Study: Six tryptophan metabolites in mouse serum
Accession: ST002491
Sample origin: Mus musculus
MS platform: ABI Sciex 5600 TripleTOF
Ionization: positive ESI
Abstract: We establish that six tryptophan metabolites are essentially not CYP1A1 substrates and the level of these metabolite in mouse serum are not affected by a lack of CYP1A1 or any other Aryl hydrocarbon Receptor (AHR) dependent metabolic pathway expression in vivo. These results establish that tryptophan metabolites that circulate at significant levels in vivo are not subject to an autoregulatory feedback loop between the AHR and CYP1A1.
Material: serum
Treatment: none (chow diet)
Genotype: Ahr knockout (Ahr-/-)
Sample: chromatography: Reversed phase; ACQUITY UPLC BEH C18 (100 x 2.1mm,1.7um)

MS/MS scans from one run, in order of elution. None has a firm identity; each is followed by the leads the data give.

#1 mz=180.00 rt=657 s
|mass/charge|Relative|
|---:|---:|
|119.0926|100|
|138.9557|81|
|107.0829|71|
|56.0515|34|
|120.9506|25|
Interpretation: Reads as inorganic or metal-containing ion. A better scan would help confirm this. (p = 0.78)

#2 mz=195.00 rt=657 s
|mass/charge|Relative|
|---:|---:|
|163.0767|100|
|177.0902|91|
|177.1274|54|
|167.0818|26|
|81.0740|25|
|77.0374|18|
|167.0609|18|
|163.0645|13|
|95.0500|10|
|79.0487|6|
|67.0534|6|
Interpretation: Not annotated.

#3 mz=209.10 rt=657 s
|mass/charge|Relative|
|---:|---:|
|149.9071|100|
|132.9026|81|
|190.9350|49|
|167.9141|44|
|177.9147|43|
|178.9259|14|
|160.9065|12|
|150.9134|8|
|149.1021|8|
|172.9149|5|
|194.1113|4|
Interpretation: Reads as inorganic or metal-containing ion. (p = 0.80)

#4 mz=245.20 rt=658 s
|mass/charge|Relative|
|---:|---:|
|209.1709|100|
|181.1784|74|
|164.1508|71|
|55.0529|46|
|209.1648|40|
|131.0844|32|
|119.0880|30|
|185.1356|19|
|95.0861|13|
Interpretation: Reads as inorganic or metal-containing ion. A better scan would help confirm this. (p = 0.78)

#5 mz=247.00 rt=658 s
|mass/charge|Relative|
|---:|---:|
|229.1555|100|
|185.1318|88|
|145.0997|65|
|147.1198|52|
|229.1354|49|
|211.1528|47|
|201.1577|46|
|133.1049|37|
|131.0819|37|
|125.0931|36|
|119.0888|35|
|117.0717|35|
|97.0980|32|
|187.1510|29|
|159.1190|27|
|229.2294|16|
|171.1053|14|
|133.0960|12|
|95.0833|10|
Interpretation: Reads as inorganic or metal-containing ion. A better scan would help confirm this. (p = 0.78)

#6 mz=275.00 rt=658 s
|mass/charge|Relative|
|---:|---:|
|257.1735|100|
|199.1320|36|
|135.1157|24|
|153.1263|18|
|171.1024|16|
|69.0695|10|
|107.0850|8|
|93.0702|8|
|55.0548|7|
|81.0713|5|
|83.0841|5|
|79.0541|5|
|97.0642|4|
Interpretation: Low-mass fragments fit 69.0695 C5H9+.

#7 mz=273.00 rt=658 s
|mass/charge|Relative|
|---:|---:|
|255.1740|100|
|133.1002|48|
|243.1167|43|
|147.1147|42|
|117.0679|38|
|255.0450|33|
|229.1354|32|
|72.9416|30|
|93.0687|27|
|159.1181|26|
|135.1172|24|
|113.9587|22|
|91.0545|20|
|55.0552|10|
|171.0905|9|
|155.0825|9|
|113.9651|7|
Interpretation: Not annotated.

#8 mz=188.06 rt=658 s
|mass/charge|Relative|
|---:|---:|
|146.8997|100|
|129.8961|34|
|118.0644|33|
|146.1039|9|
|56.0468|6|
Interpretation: Reads as inorganic or metal-containing ion. A better scan would help confirm this. (p = 0.78)

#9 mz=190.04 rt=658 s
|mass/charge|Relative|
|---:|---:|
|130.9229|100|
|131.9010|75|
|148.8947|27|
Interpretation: Reads as inorganic or metal-containing ion. A better scan would help confirm this. (p = 0.78)

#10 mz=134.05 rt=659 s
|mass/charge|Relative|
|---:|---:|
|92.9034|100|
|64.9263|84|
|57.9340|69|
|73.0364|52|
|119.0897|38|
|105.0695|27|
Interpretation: Reads as inorganic or metal-containing ion. A better scan would help confirm this. (p = 0.78)

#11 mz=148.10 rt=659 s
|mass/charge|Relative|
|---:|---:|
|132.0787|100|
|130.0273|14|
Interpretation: Reads as inorganic or metal-containing ion. A better scan would help confirm this. (p = 0.78)

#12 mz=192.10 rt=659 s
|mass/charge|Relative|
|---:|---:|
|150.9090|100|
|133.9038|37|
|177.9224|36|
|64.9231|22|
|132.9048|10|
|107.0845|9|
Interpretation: Reads as inorganic or metal-containing ion. A better scan would help confirm this. (p = 0.78)

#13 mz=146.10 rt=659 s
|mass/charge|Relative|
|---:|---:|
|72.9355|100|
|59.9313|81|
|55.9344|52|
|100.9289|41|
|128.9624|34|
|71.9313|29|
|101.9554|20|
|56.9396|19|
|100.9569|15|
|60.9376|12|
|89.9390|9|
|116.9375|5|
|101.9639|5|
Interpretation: Reads as inorganic or metal-containing ion. (p = 0.80)

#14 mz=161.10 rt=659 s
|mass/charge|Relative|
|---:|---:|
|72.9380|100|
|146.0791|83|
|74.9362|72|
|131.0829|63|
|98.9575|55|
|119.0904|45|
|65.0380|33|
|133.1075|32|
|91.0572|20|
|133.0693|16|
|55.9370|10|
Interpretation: Reads as inorganic or metal-containing ion. A better scan would help confirm this. (p = 0.78)

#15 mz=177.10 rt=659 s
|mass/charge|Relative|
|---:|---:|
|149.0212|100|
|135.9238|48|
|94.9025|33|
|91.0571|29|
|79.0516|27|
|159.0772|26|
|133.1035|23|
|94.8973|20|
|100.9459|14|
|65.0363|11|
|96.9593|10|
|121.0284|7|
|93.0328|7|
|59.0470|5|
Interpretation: Reads as inorganic or metal-containing ion. A better scan would help confirm this. (p = 0.78)

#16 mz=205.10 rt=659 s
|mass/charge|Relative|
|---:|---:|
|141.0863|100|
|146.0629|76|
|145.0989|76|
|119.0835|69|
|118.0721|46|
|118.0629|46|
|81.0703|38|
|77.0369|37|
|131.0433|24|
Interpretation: Reads as inorganic or metal-containing ion. A better scan would help confirm this. (p = 0.78)
